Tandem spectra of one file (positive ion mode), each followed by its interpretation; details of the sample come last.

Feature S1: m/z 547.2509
55.055	3	C4H7+
67.055	13	C5H7+
69.070	9	C5H9+
79.054	9	C6H7+
81.070	13	C6H9+
88.039	7
89.060	11	C4H9O2+
91.054	9	C7H7+
93.070	6	C7H9+
95.085	11	C7H11+
105.070	8	C8H9+
119.086	5	C9H11+
121.101	4	C9H13+
129.055	4	C6H9O3+
133.086	8	C6H13O3+
133.101	5	C10H13+
203.179	5	C15H23+
361.272	21
362.277	11
427.303	17
467.297	3
547.252	100	precursor
-> Best ion formula, uncertain: C27H40NaO10+. tR 351 s.

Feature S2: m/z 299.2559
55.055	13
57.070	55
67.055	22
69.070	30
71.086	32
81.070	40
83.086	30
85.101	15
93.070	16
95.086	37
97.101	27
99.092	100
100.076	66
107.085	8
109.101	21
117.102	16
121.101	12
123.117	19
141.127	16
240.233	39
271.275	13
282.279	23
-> Low-mass fragments fit 99.092 C5H11N2+, 97.101 C7H13+, 95.086 C7H11+, 93.070 C7H9+, 85.101 C6H13+, 83.086 C6H11+, 81.070 C6H9+, 71.086 C5H11+, 69.070 C5H9+, 67.055 C5H7+, 57.070 C4H9+, 55.055 C4H7+. tR 351 s.

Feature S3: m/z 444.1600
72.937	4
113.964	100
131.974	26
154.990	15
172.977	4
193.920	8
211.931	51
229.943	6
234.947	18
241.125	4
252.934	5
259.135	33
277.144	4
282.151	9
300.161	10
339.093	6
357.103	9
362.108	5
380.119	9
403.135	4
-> Reads as iron adduct ion (FeC18H34N3O4S+). tR 347 s.

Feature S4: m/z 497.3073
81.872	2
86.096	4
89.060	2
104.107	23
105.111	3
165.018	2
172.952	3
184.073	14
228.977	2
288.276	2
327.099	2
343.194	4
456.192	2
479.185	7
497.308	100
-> Low-mass fragments fit 104.107 C5H14NO+, 89.060 C4H9O2+, 86.096 C5H12N+. Possible markers: 104.107 (choline). tR 354 s.

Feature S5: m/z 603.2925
67.055	14	C5H7+
81.070	17	C6H9+
91.054	13	C7H7+
93.070	12	C7H9+
95.086	16	C7H11+
98.984	44	H4O4P+
105.070	17	C8H9+
119.086	22	C9H11+
121.101	15	C9H13+
131.085	15	C10H11+
133.101	22	C10H13+
147.117	12	C11H15+
155.010	100	C3H8O5P+
171.117	16	C13H15+
175.148	12	C13H19+
185.132	16	C14H17+
189.164	19	C14H21+
199.148	11	C15H19+
203.179	19	C15H23+
269.226	56	C20H29+
287.237	59	C20H31O+
361.274	24	C23H37O3+
-> Best ion formula, uncertain: C29H48O11P+. tR 354 s.

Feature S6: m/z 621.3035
67.055	30	C5H7+
79.054	9	C6H7+
81.070	27	C6H9+
89.060	12	C4H9O2+
91.054	22	C7H7+
93.070	34	C7H9+
95.085	28	C7H11+
98.984	26	H4O4P+
105.070	11	C8H9+
119.086	35	C9H11+
121.101	12	C9H13+
129.054	25	C6H9O3+
131.085	14	C10H11+
133.101	11	C10H13+
145.102	11	C11H13+
155.011	11	C3H8O5P+
159.117	9	C12H15+
171.117	14	C13H15+
203.178	9
269.226	43	C20H29+
287.236	14	C20H31O+
361.274	100	C23H37O3+
-> A weak lead: LPI 20:4, C29H49O12P, [M+H]+. tR 349 s.

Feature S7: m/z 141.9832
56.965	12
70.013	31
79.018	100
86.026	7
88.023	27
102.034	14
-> Low-mass fragments fit 79.018 C5H3O+. tR 350 s.

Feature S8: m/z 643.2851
67.055	17	C5H7+
79.054	11	C6H7+
81.070	12	C6H9+
91.054	21	C7H7+
93.070	15	C7H9+
95.085	17	C7H11+
105.070	17	C8H9+
119.086	10	C9H11+
120.966	13
129.055	8	C6H9O3+
133.101	7	C10H13+
176.992	30	C3H7NaO5P+
203.052	19	C6H12NaO6+
265.008	47	C6H11NaO8P+
283.018	100	C6H13NaO9P+
357.055	8	C9H19NaO11P+
361.274	11	C23H37O3+
401.266	19
463.222	81	C23H37NaO6P+
464.227	7
481.232	12	C23H39NaO7P+
643.284	50	precursor
-> A weak lead: LPI 20:4, C29H49O12P, [M+Na]+. tR 355 s.

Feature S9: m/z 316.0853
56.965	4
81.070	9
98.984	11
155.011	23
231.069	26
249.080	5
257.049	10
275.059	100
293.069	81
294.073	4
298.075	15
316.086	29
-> Precursor loses H2O to 298.075. Low-mass fragments fit 81.070 C6H9+. tR 352 s.

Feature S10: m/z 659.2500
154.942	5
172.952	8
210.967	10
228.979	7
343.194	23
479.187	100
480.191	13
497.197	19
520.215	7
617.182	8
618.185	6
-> Precursor loses C6H10O5 to 497.197, C6H12O6 to 479.187. tR 355 s.

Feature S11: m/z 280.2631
55.055	22	C4H7+
57.070	29	C4H9+
67.055	49	C5H7+
69.070	49	C5H9+
81.070	85	C6H9+
83.086	52	C6H11+
93.070	25	C7H9+
95.086	100	C7H11+
97.101	42	C7H13+
107.085	27	C8H11+
109.101	68	C8H13+
119.086	22	C9H11+
121.101	36	C9H13+
123.117	32	C9H15+
133.101	30	C10H13+
135.117	33	C10H15+
147.117	19	C11H15+
149.133	17	C11H17+
161.133	17
245.226	48	C18H29+ loss of H2O + NH3
263.237	56	C18H31O+ loss of NH3
280.263	54	precursor
-> The ion is C18H34NO+. tR 349 s.

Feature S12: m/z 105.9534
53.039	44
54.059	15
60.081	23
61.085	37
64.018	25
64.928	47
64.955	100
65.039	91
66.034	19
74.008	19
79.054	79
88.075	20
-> Unassigned. tR 348 s.

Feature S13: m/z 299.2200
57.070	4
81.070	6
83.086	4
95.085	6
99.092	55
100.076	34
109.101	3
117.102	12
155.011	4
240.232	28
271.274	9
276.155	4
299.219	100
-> Best ion formula, uncertain: C15H32NaO4+. This ion alone may not settle the call. Some main peaks are unassigned, so the spectrum may be mixed. tR 353 s.

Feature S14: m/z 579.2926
55.055	6	C4H7+
67.055	18	C5H7+
69.070	8	C5H9+
79.055	6	C6H7+
81.034	6	C5H5O+
81.070	27	C6H9+
83.086	9	C6H11+
93.070	8	C7H9+
95.086	32	C7H11+
98.984	38	H4O4P+
107.086	7	C8H11+
109.101	19	C8H13+
119.086	6	C9H11+
121.101	10	C9H13+
133.101	6	C10H13+
135.117	7	C10H15+
149.133	5	C11H17+
155.010	100	C3H8O5P+
245.226	10	C18H29+
263.237	19	C18H31O+
317.062	8	C9H18O10P+
337.274	49	C21H37O3+
-> Best ion formula, uncertain: C27H48O11P+. tR 353 s.

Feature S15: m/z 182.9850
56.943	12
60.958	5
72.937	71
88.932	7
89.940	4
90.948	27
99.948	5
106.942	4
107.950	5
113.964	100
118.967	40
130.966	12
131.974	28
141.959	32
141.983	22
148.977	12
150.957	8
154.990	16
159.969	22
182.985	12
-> Likely inorganic or metal-containing ion. tR 354 s.

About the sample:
Sample origin: Mus musculus
MS platform: Q Exactive
Extract: methanol-water (4:1)
Strain: C57BL/6N
Material: serum
Treatment: sleep deprivation
Method: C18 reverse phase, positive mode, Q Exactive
Study: ONR Primary - plasma
Accession: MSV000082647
